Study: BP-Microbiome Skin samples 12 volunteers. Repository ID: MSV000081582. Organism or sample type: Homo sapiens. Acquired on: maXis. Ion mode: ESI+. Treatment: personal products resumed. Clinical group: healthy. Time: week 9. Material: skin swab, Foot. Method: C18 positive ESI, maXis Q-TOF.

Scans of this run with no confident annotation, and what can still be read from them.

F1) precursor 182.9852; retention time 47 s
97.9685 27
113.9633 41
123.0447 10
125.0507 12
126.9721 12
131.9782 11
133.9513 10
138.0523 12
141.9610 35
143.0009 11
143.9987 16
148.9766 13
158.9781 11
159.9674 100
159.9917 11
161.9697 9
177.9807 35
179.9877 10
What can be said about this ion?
Likely inorganic or metal-containing ion.

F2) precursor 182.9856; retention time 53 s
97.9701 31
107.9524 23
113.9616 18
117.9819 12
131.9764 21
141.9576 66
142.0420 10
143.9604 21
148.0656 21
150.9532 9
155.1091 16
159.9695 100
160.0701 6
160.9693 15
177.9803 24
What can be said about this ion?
Likely inorganic or metal-containing ion.

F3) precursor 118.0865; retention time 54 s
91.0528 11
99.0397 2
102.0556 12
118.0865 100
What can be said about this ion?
The ion is C5H12NO2+.

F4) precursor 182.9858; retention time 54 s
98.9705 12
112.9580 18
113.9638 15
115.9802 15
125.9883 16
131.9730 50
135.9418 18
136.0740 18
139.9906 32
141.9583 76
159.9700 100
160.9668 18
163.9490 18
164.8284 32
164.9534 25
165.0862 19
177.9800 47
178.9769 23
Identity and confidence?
Likely inorganic or metal-containing ion. This scan alone may not settle the call.

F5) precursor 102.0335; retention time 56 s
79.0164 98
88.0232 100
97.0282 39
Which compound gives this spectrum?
Ion formula probably C7H4N+. Possibly formed in the source.

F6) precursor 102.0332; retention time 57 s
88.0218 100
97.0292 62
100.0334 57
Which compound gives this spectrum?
Ion formula probably C7H4N+. Possibly formed in the source. Much of the strong signal is not assigned to this ion.

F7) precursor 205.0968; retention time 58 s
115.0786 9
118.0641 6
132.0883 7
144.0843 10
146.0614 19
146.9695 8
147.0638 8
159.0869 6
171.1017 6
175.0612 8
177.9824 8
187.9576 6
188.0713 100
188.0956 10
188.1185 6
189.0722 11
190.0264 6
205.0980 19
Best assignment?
[M+H]+ of C11H12N2O2; best candidate, uncertain: Tryptophan, NC(Cc1c[nH]c2ccccc12)C(=O)O. This scan alone may not settle the call.
Possible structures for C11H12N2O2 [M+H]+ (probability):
Tryptophan, NC(Cc1c[nH]c2ccccc12)C(=O)O (60%)
2-(1H-indol-3-ylmethylamino)acetic acid, O=C(O)CNCc1c[nH]c2ccccc12 (16%)
none of these (24%)
Fragment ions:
m/z 118.0641 C8H8N+ loss of C3H5NO2
m/z 188.0713 C11H10NO2+ loss of NH3
m/z 205.0980 C11H13N2O2+ (precursor)

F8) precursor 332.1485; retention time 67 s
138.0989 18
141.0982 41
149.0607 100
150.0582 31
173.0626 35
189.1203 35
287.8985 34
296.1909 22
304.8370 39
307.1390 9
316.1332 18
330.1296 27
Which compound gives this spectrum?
Ion formula probably C18H22NO5+. This scan alone may not settle the call. Much of the strong signal is not assigned to this ion.
